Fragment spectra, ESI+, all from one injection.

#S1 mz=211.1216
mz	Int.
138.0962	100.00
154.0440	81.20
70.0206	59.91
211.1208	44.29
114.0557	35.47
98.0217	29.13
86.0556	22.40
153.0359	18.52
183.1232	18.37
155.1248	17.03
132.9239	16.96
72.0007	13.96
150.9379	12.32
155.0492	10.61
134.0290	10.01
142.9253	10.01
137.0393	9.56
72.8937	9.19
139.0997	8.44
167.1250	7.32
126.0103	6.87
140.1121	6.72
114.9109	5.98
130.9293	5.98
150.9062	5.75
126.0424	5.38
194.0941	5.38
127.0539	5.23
No confident formula. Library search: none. Observed at 0.0 min.

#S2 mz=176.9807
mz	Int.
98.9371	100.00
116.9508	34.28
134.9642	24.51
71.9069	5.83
Reads as inorganic or metal-containing ion. Observed at 0.1 min.

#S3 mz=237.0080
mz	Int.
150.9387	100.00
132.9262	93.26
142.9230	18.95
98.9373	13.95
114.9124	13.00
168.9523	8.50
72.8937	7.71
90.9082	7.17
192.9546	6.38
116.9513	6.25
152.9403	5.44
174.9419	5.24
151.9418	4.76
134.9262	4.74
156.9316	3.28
Reads as inorganic or metal-containing ion. This scan alone may not settle the call. Observed at 0.2 min.

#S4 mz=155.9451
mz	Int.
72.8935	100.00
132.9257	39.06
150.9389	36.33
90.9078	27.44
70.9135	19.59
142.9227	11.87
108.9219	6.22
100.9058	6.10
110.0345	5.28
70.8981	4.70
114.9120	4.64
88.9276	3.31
Reads as inorganic or metal-containing ion. Observed at 0.2 min.

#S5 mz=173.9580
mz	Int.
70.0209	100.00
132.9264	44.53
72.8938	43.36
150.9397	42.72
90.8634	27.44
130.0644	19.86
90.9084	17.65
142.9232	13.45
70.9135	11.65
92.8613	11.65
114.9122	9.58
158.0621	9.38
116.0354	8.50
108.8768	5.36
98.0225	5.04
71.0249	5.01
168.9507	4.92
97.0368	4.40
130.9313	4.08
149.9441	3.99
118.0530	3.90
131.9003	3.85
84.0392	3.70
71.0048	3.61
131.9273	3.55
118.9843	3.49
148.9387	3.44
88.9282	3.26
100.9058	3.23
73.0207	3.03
Reads as inorganic or metal-containing ion. Observed at 0.2 min.

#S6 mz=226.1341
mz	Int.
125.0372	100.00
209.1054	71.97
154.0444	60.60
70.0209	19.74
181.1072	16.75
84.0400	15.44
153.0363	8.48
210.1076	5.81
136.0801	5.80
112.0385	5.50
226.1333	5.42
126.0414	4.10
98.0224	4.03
Best ion formula, uncertain: C14H16N3+. This scan alone may not settle the call. Observed at 0.3 min.

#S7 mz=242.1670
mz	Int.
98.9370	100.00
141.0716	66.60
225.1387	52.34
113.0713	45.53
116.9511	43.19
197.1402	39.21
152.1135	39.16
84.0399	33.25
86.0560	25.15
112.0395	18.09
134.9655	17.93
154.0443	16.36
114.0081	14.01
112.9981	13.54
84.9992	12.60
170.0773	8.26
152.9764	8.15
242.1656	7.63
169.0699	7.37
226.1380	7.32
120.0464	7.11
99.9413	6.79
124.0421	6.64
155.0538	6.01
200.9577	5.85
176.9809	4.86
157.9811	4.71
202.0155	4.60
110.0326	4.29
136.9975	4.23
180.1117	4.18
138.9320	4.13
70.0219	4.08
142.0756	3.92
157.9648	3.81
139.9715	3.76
Losses from the precursor: NH3 to 225.1387. No confident formula. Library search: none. Observed at 0.6 min.

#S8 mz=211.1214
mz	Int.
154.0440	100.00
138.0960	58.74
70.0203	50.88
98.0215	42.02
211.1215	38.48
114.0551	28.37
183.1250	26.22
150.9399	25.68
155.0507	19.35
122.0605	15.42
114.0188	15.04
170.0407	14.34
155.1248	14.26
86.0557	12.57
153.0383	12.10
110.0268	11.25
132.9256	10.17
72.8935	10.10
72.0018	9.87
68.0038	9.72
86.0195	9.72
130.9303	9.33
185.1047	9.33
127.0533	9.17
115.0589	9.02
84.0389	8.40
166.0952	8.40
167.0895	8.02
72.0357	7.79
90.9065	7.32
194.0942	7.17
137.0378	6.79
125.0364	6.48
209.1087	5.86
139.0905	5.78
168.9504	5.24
Losses from the precursor: CO to 183.1250. No confident formula. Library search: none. Observed at 0.7 min.

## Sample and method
Organism or sample type: Paenibacillus
MS platform: impact HD
Preparation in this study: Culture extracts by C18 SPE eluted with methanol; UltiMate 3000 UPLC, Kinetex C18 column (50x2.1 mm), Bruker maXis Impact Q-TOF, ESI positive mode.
Material: bacterial culture extract
Medium: BHI
Time: 96 h
Study: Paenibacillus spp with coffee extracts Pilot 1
